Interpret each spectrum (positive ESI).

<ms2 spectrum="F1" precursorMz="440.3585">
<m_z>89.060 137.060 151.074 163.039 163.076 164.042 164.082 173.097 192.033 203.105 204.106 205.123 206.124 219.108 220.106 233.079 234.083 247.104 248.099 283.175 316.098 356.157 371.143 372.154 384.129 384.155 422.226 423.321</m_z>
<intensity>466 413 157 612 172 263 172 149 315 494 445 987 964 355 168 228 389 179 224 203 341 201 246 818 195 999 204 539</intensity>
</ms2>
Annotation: Ion formula C22H50NO7+; adduct and structure open. A better scan would help confirm this. Elutes at 435 s.

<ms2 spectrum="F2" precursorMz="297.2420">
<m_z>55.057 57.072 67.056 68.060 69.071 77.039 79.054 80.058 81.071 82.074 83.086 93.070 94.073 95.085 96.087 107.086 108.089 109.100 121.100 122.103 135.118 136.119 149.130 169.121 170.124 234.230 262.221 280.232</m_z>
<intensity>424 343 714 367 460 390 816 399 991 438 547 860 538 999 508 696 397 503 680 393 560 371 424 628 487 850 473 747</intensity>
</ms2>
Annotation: Ion formula C18H33O3+; adduct and structure open. Some main peaks are unassigned, so the spectrum may be mixed. Elutes at 438 s.

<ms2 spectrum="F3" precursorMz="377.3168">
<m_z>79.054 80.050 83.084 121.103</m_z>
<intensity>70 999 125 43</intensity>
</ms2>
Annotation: Tentative composition C23H41N2O2+. Confidence 0.52. Elutes at 443 s.
Candidates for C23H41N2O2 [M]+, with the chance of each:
- 1-hexadecyl-N-(hydroxymethyl)pyridin-1-ium-3-carboxamide, CCCCCCCCCCCCCCCC[n+]1cccc(C(=O)NCO)c1, p=0.14
- none of these, p=0.86
Fragment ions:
- 121.103 C9H13+
- 80.050 C5H6N+
- 79.054 C6H7+

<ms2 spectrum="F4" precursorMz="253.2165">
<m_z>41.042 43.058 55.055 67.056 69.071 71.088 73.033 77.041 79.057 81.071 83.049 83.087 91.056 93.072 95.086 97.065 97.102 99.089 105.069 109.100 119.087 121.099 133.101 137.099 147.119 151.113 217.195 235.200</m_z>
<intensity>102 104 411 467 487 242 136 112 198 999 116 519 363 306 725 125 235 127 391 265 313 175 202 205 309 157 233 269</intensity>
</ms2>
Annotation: Tentatively the lipid FA 16:1;O (C16H30O3, [M+H-H2O]+). Confidence 0.63. Elutes at 435 s.
Fragment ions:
- 217.195 C16H25+ (2 H2O lost)
- 151.113 C10H15O+
- 133.101 C10H13+
- 119.087 C9H11+
- 109.100 C8H13+
- 105.069 C8H9+
- 97.102 C7H13+
- 97.065 C6H9O+
- 95.086 C7H11+
- 91.056 C7H7+
- 83.087 C6H11+
- 83.049 C5H7O+
- 81.071 C6H9+
- 69.071 C5H9+
- 67.056 C5H7+
- 55.055 C4H7+

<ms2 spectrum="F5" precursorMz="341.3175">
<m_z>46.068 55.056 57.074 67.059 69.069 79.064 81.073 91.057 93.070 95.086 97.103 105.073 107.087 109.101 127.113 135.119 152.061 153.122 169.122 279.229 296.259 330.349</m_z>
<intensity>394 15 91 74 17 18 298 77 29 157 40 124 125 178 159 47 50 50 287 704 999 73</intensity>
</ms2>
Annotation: Tentative composition C20H41N2O2+. Another ion of the same compound would help confirm this. Confidence 0.62. Elutes at 436 s.
Fragment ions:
- 296.259 C18H34NO2+ (C2H7N lost)
- 169.122 C10H17O2+
- 127.113 C8H15O+
- 109.101 C8H13+
- 107.087 C8H11+
- 95.086 C7H11+

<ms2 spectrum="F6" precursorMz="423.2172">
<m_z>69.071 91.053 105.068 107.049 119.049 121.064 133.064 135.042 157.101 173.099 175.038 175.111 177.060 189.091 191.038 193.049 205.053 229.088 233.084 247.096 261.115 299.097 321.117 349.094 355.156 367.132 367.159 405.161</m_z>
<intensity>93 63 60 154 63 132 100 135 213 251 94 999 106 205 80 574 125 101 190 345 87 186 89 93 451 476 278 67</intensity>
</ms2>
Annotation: Losses from the precursor: C5H8 to 355.156. Small ions: 69.071 C5H9+. Elutes at 434 s.

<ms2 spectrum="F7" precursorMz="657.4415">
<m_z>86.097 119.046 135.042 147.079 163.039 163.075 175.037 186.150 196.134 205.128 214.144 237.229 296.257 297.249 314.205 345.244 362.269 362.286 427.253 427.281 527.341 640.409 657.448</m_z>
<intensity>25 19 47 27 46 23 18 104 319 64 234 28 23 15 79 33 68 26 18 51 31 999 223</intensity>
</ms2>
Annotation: [M+NH4]+ of C33H57N3O9; best candidate, uncertain: Enniatin B, CC(C)C1OC(=O)C(C(C)C)N(C)C(=O)C(C(C)C)OC(=O)C(C(C)C)N(C)C(=O)C(C(C)C)OC(=O)C(C(C)C)N(C)C1=O. Elutes at 439 s.

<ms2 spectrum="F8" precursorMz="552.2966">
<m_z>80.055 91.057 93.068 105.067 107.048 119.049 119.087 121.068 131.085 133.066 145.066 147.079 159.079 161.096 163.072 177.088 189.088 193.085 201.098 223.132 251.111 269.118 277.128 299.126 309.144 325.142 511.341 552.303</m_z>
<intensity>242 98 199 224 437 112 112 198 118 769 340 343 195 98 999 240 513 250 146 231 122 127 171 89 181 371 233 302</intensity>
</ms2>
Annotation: Tentative composition C32H42NO7+. Confidence 0.80. Elutes at 441 s.
Fragment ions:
- 552.303 C32H42NO7+ (precursor)
- 325.142 C20H21O4+
- 299.126 C18H19O4+
- 277.128 C12H21O7+
- 269.118 C17H17O3+
- 251.111 C10H19O7+
- 223.132 C13H19O3+
- 193.085 C11H13O3+
- 161.096 C11H13O+
- 159.079 C11H11O+
- 147.079 C10H11O+
- 145.066 C10H9O+
- 133.066 C9H9O+
- 131.085 C10H11+
- 119.087 C9H11+
- 119.049 C8H7O+
- 107.048 C7H7O+

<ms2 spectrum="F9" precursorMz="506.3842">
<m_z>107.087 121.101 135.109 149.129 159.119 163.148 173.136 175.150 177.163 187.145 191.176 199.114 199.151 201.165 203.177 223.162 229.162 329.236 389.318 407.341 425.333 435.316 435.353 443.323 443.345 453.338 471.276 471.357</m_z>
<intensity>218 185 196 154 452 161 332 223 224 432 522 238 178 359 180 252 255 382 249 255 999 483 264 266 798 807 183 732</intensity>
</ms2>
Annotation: Tentative composition C30H52NO5+. Confidence 0.74. Elutes at 440 s.
Fragment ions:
- 453.338 C30H45O3+ (2 H2O + NH3 lost)
- 389.318 C29H41+
- 201.165 C15H21+
- 199.114 C14H15O+
- 177.163 C13H21+
- 175.150 C13H19+
- 163.148 C12H19+
- 121.101 C9H13+
- 107.087 C8H11+

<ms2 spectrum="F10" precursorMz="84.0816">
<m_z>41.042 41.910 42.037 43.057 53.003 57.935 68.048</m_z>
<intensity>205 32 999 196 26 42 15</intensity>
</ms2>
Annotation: Ion formula C5H10N+; adduct and structure open. A better scan would help confirm this. Some main peaks are unassigned, so the spectrum may be mixed. Elutes at 440 s.

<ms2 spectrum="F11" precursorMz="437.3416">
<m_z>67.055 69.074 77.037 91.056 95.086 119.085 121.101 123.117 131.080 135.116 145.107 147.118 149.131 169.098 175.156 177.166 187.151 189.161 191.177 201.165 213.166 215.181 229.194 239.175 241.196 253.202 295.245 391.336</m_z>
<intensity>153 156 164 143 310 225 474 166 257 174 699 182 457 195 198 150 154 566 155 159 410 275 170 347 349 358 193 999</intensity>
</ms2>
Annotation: Losses from the precursor: CH2O2 to 391.336. Small ions: 131.080 C5H11N2O2+, 123.117 C9H15+, 95.086 C7H11+, 67.055 C5H7+. Elutes at 439 s.

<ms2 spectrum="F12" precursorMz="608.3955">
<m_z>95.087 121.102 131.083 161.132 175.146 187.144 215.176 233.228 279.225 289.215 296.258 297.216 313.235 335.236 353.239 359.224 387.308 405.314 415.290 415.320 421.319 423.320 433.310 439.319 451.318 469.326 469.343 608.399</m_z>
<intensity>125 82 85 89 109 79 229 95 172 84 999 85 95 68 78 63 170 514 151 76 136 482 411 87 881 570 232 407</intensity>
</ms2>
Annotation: Ion formula C37H54NO6+; adduct and structure open. A better scan would help confirm this. Confidence 0.94. Elutes at 440 s.
Fragment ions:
- 608.399 C37H54NO6+ (precursor)
- 469.343 C34H45O+
- 451.318 C30H43O3+
- 439.319 C29H43O3+
- 433.310 C30H41O2+
- 415.320 C27H43O3+
- 405.314 C29H41O+
- 359.224 C22H31O4+
- 335.236 C24H31O+
- 296.258 C18H34NO2+
- 289.215 C19H29O2+
- 233.228 C17H29+
- 161.132 C12H17+
- 121.102 C9H13+
- 95.087 C7H11+

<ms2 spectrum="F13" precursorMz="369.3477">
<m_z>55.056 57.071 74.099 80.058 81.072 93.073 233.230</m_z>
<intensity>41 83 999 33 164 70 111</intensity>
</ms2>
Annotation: Small ions: 81.072 C6H9+, 57.071 C4H9+. Elutes at 438 s.

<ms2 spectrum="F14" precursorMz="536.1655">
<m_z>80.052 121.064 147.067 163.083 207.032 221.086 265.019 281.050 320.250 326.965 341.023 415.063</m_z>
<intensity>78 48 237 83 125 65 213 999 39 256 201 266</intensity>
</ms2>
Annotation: Reads as siloxane background ion. Confidence 0.95. Elutes at 439 s.

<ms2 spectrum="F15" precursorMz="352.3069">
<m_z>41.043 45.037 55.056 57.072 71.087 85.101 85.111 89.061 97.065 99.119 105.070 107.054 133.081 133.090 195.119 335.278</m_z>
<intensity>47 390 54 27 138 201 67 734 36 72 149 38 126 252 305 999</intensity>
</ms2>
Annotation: Tentatively 2-[2-[2-(2-decoxyethoxy)ethoxy]ethoxy]ethanol, CCCCCCCCCCOCCOCCOCCOCCO or a related isomer (C18H38O5, [M+NH4]+). Class: Organooxygen compounds. Confidence 0.60. Elutes at 438 s.
Candidates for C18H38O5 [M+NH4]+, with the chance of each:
- 2-[2-[2-(2-decoxyethoxy)ethoxy]ethoxy]ethanol, CCCCCCCCCCOCCOCCOCCOCCO, p=0.60
- 2-[2-[2-[2-(8-methylnonoxy)ethoxy]ethoxy]ethoxy]ethanol, CC(C)CCCCCCCOCCOCCOCCOCCO, p=0.03
- none of these, p=0.37
Fragment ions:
- 335.278 C18H39O5+ (NH3 lost)
- 105.070 C8H9+
- 85.101 C6H13+
- 55.056 C4H7+

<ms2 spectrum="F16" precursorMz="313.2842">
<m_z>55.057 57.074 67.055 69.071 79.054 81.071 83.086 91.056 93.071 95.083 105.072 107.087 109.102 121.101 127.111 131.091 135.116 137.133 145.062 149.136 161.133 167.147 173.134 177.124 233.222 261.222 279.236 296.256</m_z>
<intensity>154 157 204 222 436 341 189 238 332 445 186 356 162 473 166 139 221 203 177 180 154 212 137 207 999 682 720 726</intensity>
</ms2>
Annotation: Tentative composition C18H37N2O2+. Another ion of the same compound would help confirm this. Confidence 0.86. Elutes at 437 s.
Fragment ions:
- 233.222 C12H29N2O2+ (C6H8 lost)
- 161.133 C12H17+
- 137.133 C10H17+
- 135.116 C10H15+
- 127.111 C8H15O+
- 121.101 C9H13+
- 109.102 C8H13+
- 93.071 C7H9+
- 91.056 C7H7+
- 83.086 C6H11+
- 81.071 C6H9+
- 79.054 C6H7+
- 69.071 C5H9+
- 67.055 C5H7+

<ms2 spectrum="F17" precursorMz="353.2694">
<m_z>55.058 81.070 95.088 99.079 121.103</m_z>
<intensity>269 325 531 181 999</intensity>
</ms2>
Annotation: Ion C21H37O4+, likely [M+H]+ of C21H36O4; structure open. Confidence 0.71. Elutes at 436 s.
Fragment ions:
- 121.103 C9H13+
- 81.070 C6H9+

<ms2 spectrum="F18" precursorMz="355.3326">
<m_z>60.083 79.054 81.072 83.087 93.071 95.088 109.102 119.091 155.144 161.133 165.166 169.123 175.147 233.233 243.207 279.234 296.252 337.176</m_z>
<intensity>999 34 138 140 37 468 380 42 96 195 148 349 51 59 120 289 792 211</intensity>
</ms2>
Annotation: Small ions: 165.166 C12H21+, 109.102 C8H13+. Elutes at 437 s.

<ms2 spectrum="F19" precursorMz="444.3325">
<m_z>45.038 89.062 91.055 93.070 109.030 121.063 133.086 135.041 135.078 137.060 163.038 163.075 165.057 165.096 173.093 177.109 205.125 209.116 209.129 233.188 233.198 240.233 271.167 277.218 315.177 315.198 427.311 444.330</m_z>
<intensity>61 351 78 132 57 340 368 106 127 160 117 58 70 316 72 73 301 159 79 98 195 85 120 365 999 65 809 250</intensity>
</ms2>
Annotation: Tentative composition C24H46NO6+. Some main peaks are unassigned, so the spectrum may be mixed. Elutes at 435 s.

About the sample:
Source given for the study: unidentified soil organisms
Instrument: TripleTOF 5600
Method: positive mode, TripleTOF 5600
Material: soil
Title: Nitrogen deposition soil samples
Tags: untargeted soil metabolomics
